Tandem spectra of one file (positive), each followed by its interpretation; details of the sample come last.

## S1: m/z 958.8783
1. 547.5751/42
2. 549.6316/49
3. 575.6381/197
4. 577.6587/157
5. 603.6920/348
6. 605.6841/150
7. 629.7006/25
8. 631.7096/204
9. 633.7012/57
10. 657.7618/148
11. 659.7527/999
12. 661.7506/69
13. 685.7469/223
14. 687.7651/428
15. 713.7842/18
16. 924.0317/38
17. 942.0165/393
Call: Best ion formula, uncertain: C61H116NO6+. Retention time: 1765 s.

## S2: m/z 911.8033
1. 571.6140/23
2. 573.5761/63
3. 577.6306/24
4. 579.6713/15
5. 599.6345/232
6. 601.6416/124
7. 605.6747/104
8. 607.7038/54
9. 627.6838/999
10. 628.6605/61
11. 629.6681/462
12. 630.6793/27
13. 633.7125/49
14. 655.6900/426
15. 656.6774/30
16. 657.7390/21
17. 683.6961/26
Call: Ion formula C57H108NaO6+; adduct and structure open. A better scan would help confirm this. Retention time: 1766 s.

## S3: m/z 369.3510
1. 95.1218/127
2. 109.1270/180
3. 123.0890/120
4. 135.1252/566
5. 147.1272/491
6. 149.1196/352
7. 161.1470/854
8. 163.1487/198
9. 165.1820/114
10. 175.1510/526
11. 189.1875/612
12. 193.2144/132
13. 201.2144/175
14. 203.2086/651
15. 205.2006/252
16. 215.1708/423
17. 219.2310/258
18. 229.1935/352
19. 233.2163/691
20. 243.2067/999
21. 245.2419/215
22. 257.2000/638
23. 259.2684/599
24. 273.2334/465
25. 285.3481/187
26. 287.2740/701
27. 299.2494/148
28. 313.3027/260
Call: Best ion formula, uncertain: C27H45+. A better scan would help confirm this. Some main peaks are unassigned, so the spectrum may be mixed. Retention time: 1768 s.

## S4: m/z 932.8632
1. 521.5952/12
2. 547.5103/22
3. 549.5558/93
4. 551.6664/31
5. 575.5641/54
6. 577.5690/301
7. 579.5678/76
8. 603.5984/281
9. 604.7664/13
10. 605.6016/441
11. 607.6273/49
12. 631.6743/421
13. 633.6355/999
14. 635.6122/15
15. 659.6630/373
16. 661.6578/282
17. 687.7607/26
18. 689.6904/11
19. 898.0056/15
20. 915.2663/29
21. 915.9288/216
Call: Best ion formula, uncertain: C59H114NO6+. A better scan would help confirm this. Retention time: 1769 s.

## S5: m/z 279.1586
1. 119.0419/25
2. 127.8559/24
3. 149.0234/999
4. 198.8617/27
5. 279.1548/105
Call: C16H23O4+; most likely C16H22O4 as [M+H]+. No structure assigned. Class: Benzene and substituted derivatives. Retention time: 1770 s.
Peaks:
- m/z 149.0234 C8H5O3+
Possible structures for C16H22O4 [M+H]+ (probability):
- Dibutyl phthalate, CCCCOC(=O)c1ccccc1C(=O)OCCCC, p=0.27
- Diisobutyl phthalate, CC(C)COC(=O)c1ccccc1C(=O)OCC(C)C, p=0.07
- Octyl hydrogen phthalate, CCCCCCCCOC(=O)c1ccccc1C(=O)O, p=0.07
- other, p=0.59

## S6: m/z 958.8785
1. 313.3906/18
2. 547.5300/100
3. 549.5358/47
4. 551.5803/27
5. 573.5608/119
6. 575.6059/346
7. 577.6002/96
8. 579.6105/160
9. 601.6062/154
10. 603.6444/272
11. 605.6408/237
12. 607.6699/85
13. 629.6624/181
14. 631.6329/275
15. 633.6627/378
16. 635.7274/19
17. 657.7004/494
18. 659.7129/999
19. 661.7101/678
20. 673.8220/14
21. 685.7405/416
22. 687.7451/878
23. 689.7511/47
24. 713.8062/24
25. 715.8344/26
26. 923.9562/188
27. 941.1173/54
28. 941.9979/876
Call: Best ion formula, uncertain: C61H116NO6+. Retention time: 1776 s.

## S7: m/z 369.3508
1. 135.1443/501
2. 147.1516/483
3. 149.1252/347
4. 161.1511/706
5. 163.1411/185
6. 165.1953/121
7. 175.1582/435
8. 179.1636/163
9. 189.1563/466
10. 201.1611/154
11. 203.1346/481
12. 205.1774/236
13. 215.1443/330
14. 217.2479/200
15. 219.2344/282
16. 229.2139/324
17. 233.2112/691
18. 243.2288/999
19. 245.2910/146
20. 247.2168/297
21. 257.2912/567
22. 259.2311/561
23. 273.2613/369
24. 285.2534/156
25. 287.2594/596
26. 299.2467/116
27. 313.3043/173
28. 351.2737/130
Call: Ion formula C27H45+; adduct and structure open. A better scan would help confirm this. Some main peaks are unassigned, so the spectrum may be mixed. Retention time: 1779 s.

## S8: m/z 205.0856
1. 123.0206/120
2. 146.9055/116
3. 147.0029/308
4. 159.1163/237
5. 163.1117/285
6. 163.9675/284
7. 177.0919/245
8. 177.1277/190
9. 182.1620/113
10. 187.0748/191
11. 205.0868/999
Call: Best ion formula, uncertain: C12H13O3+. Retention time: 1779 s.

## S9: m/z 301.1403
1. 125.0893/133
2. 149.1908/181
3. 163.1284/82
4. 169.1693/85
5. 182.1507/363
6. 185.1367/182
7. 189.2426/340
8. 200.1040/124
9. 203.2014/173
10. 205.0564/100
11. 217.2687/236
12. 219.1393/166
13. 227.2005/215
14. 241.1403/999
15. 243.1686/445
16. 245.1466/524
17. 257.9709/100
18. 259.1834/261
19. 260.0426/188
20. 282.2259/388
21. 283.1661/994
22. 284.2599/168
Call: Best ion formula, uncertain: C16H22NaO4+. A better scan would help confirm this. Some main peaks are unassigned, so the spectrum may be mixed. Retention time: 1782 s.

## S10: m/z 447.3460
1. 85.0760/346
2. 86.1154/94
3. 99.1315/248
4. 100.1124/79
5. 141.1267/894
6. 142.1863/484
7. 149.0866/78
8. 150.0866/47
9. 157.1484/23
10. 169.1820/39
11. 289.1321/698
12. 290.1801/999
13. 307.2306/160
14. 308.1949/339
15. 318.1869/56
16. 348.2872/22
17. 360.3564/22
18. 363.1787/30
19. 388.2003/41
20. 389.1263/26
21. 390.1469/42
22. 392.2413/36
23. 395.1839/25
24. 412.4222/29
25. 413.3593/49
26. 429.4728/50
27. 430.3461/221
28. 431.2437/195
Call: Best ion formula, uncertain: C28H47O4+. Some main peaks are unassigned, so the spectrum may be mixed. Retention time: 1786 s.

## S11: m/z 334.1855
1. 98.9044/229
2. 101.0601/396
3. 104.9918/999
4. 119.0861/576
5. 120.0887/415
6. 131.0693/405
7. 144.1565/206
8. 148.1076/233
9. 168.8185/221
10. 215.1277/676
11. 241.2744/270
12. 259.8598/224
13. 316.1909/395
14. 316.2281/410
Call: By mass alone: 148.1076 C5H14N3O2+, 119.0861 C9H11+, 101.0601 C5H9O2+. Retention time: 1786 s.

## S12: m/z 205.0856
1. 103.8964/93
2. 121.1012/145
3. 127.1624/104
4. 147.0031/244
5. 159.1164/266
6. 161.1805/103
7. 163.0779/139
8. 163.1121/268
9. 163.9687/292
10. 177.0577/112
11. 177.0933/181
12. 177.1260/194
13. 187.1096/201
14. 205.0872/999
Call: Best ion formula, uncertain: C12H13O3+. A better scan would help confirm this. Retention time: 1789 s.

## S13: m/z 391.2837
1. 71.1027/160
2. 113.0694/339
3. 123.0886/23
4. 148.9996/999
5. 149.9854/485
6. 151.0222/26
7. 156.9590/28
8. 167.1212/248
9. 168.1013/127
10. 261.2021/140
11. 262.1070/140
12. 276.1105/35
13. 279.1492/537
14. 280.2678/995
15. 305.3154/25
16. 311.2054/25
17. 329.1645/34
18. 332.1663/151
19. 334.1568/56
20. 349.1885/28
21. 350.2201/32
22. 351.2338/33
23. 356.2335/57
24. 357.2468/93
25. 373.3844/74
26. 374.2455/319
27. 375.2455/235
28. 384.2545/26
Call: Ion formula C24H39O4+; adduct and structure open. A better scan would help confirm this. Some main peaks are unassigned, so the spectrum may be mixed. Retention time: 1791 s.

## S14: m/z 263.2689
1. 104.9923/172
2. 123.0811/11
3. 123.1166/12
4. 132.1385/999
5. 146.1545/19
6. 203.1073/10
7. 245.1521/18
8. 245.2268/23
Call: Best ion formula, uncertain: C14H35N2O2+. Retention time: 1791 s.
Peaks:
- m/z 132.1385 C7H18NO+

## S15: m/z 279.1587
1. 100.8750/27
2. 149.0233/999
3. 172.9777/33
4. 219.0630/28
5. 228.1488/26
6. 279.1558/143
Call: C16H23O4+; most likely C16H22O4 as [M+H]+. No structure assigned. Retention time: 1794 s.
Peaks:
- m/z 149.0233 C8H5O3+
Possible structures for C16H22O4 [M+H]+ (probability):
- Dibutyl phthalate, CCCCOC(=O)c1ccccc1C(=O)OCCCC, p=0.27
- Diisobutyl phthalate, CC(C)COC(=O)c1ccccc1C(=O)OCC(C)C, p=0.08
- Octyl hydrogen phthalate, CCCCCCCCOC(=O)c1ccccc1C(=O)O, p=0.07
- 2-Methyl butyl propyl phthalate, CCCOC(=O)c1ccccc1C(=O)OCC(C)CC, p=0.03
- other, p=0.55

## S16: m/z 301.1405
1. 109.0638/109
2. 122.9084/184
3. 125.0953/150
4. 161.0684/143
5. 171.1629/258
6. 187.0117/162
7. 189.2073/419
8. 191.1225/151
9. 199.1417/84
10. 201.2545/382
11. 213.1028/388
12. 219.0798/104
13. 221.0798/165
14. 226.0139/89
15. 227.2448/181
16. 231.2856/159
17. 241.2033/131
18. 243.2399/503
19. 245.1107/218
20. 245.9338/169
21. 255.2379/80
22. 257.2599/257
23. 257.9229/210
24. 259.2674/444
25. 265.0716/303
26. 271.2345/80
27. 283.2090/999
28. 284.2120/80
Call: Best ion formula, uncertain: C16H22NaO4+. Some main peaks are unassigned, so the spectrum may be mixed. Retention time: 1795 s.

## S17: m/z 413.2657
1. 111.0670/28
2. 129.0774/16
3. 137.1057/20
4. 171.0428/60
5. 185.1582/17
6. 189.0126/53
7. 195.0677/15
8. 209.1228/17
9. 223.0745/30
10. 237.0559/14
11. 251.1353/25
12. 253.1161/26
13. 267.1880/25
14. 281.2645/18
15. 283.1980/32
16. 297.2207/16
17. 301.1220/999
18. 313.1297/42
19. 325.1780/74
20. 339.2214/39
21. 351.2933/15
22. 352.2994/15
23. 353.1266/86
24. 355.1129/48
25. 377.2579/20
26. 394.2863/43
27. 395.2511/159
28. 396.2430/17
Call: Best ion formula, uncertain: C24H38NaO4+. A better scan would help confirm this. Retention time: 1795 s.

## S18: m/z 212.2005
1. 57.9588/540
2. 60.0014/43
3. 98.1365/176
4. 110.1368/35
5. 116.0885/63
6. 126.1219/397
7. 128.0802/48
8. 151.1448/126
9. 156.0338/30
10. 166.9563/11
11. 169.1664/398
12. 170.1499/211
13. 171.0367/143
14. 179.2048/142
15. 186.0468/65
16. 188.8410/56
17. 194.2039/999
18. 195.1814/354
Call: Best ion formula, uncertain: C13H26NO+. Some main peaks are unassigned, so the spectrum may be mixed. Retention time: 1800 s.

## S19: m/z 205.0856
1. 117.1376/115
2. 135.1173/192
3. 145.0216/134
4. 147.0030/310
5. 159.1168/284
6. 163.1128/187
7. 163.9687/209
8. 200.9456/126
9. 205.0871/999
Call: Best ion formula, uncertain: C12H13O3+. A better scan would help confirm this. Retention time: 1801 s.

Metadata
Source: Homo sapiens
Mass spectrometer: LTQ Orbitrap Velos
Preparation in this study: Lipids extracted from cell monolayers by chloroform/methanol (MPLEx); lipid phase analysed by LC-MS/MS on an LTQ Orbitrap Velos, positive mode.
Time: 8 h
Extract: chloroform/methanol lipid phase (MPLEx)
Treatment: Ebola virus infection
Method: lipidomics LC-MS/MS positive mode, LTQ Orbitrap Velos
Material: hepatocarcinoma cell line cells
Dataset: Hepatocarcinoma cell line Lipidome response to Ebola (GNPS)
Tags: omics, lipidomics, Ebola
